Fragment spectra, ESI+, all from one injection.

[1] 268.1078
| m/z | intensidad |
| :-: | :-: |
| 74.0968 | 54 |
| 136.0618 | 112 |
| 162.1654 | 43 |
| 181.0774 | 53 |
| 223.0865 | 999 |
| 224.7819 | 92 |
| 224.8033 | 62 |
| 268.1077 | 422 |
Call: Losses from the precursor: CH3NO to 223.0865. Small ions: 136.0618 C5H6N5+, 74.0968 C4H12N+. Ranked ion formulas (unconfirmed): C15H14N3O2+ (48% of fragment height). RT = 1.4 min

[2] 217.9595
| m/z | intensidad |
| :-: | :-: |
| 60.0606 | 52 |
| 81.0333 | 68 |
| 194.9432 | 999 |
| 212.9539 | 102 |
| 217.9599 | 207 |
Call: Reads as inorganic or metal-containing ion. Estimated probability 0.65. RT = 1.3 min

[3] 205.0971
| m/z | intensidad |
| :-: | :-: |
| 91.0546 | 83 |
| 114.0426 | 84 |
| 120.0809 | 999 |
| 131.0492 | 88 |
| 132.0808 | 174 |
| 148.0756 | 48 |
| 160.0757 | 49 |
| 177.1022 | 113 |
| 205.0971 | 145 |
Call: [M+H]+ of C11H12N2O2; a weak lead is O=C1CNC(=O)C(Cc2ccccc2)N1 or something close to it. Class: Carboxylic acids and derivatives. Estimated probability 0.58. RT = 1.5 min.
Peaks: 91.0546 C7H7+; 120.0809 C8H10N+; 131.0492 C9H7O+; 132.0808 C9H10N+; 148.0756 C9H10NO+; 160.0757 C10H10NO+; 177.1022 C10H13N2O+; 205.0971 C11H13N2O2+ (precursor)
Structure candidates for C11H12N2O2 [M+H]+, most likely first: O=C1CNC(=O)C(Cc2ccccc2)N1: 0.58; other: 0.42

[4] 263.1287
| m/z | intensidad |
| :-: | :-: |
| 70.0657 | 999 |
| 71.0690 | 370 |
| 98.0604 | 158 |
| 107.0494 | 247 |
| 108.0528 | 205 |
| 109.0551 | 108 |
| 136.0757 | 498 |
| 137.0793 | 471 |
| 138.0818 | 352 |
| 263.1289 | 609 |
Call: Small ions: 107.0494 C7H7O+, 98.0604 C5H8NO+. RT = 1.5 min

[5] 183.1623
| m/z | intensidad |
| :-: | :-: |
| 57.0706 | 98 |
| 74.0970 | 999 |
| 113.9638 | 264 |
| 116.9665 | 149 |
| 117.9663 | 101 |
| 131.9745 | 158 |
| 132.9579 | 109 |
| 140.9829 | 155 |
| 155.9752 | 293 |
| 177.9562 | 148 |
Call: Small ions: 74.0970 C4H12N+. RT = 1.3 min

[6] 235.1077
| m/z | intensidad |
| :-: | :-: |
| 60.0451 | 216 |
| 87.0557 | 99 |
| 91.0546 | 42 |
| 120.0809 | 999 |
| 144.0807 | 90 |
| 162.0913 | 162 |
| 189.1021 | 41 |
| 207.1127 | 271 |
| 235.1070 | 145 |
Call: [M+H]+ of C12H14N2O3; a weak lead is CYCLO(-PHE-SER), O=C1NC(Cc2ccccc2)C(=O)NC1CO or something close to it. Class: Carboxylic acids and derivatives. Estimated probability 0.62. RT = 1.1 min.
Peaks: 60.0451 C2H6NO+; 87.0557 C3H7N2O+; 91.0546 C7H7+; 120.0809 C8H10N+; 144.0807 C10H10N+; 162.0913 C10H12NO+; 189.1021 C11H13N2O+; 207.1127 C11H15N2O2+; 235.1070 C12H15N2O3+ (precursor)
Structure candidates, most likely first: CYCLO(-PHE-SER), O=C1NC(Cc2ccccc2)C(=O)NC1CO as [M+H]+: 0.62; Ser-phe, NC(CO)C(=O)NC(Cc1ccccc1)C(=O)O as [M+H-H2O]+: 0.06; other: 0.32

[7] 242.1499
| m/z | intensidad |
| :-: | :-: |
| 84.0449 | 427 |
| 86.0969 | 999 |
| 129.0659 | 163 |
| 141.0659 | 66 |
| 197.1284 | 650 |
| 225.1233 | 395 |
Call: [M+H]+ of C11H19N3O3; a weak lead is CC(C)CC1NC(=O)C(CCC(N)=O)NC1=O or something close to it. Class: Carboxylic acids and derivatives. Estimated probability 0.64. RT = 1.1 min.
Peaks: 84.0449 C4H6NO+; 86.0969 C5H12N+; 129.0659 C5H9N2O2+; 141.0659 C6H9N2O2+; 197.1284 C10H17N2O2+; 225.1233 C11H17N2O3+
Structure candidates for C11H19N3O3 [M+H]+, most likely first: CC(C)CC1NC(=O)C(CCC(N)=O)NC1=O: 0.64; 3-(5-butan-2-yl-3,6-dioxopiperazin-2-yl)propanamide, CCC(C)C1NC(=O)C(CCC(N)=O)NC1=O (in silico): 0.03; other: 0.33

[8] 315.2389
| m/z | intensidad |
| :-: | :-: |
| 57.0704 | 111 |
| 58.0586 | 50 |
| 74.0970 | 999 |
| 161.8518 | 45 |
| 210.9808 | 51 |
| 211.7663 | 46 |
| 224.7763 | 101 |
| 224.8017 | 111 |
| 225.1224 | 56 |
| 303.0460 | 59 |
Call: Small ions: 74.0970 C4H12N+, 57.0704 C4H9+. Ranked ion formulas (unconfirmed): C15H31N4O3+ (40% of fragment height). RT = 1.1 min

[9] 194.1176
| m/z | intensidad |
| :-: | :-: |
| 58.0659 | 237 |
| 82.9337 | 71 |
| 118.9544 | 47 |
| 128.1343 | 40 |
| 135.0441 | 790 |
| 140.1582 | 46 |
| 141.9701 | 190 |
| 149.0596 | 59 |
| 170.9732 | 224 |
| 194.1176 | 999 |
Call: Ion C11H16NO2+, likely [M+H]+ of C11H15NO2; structure open. This scan alone may not settle the call. Estimated probability 0.90. RT = 1.3 min.
Peaks: 58.0659 C3H8N+; 135.0441 C8H7O2+; 149.0596 C9H9O2+; 194.1176 C11H16NO2+ (precursor)
Structure candidates for C11H15NO2 [M+H]+, most likely first: 3,4-Methylenedioxy-N-methylamphetamine (MDMA), CNC(C)Cc1ccc2c(c1)OCO2: 0.14; other: 0.86

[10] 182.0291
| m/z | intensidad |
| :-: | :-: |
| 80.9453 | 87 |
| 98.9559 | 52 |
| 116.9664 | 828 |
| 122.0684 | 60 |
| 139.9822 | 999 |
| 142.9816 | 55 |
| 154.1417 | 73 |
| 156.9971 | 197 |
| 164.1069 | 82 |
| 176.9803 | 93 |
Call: Reads as inorganic or metal-containing ion. Estimated probability 0.80. RT = 1.3 min

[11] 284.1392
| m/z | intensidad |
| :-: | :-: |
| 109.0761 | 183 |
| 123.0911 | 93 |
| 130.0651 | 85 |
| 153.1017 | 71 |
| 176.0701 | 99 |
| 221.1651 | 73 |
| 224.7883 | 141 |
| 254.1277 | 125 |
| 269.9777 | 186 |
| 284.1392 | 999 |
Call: Ion C16H18N3O2+, likely [M+H]+ of C16H17N3O2; structure open. RT = 1.2 min

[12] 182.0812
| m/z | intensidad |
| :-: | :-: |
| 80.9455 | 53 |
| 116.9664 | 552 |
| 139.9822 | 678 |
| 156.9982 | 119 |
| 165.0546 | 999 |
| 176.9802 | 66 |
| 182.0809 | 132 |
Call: The ion is C9H12NO3+. Much of the strong signal is not assigned to this ion. RT = 1.4 min

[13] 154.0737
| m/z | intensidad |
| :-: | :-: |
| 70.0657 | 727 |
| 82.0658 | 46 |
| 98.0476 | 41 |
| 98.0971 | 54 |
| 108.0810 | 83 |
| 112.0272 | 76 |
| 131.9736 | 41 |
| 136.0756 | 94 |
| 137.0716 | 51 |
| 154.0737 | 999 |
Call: Losses from the precursor: C3H6 to 112.0272. Small ions: 108.0810 C7H10N+. RT = 1.5 min

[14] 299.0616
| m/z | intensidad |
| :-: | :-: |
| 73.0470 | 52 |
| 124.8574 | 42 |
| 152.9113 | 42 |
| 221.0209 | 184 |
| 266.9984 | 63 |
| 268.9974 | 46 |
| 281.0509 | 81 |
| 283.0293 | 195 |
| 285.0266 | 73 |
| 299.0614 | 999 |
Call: Reads as metal adduct ion. Estimated probability 0.52. RT = 1.3 min

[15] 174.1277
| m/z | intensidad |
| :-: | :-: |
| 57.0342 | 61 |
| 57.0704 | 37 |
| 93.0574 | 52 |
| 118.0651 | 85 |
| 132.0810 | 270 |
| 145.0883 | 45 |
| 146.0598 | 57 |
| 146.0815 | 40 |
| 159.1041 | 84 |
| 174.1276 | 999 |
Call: Likely 2,2,4-Trimethyl-1,2-dihydroquinoline, CC1=CC(C)(C)Nc2ccccc21 (C12H15N, [M+H]+). Estimated probability 0.76. RT = 1.4 min.
Peaks: 57.0704 C4H9+; 93.0574 C6H7N+•; 118.0651 C8H8N+; 132.0810 C9H10N+; 145.0883 C10H11N+•; 159.1041 C11H13N+•; 174.1276 C12H16N+ (precursor)
Structure candidates for C12H15N [M+H]+, most likely first: 2,2,4-Trimethyl-1,2-dihydroquinoline, CC1=CC(C)(C)Nc2ccccc21: 0.76; other: 0.24

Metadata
Source: Escherichia coli
Instrument: Q Exactive HF
Preparation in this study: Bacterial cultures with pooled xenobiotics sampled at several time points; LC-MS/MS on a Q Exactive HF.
Time: time point 5
Method: Q Exactive HF
Study: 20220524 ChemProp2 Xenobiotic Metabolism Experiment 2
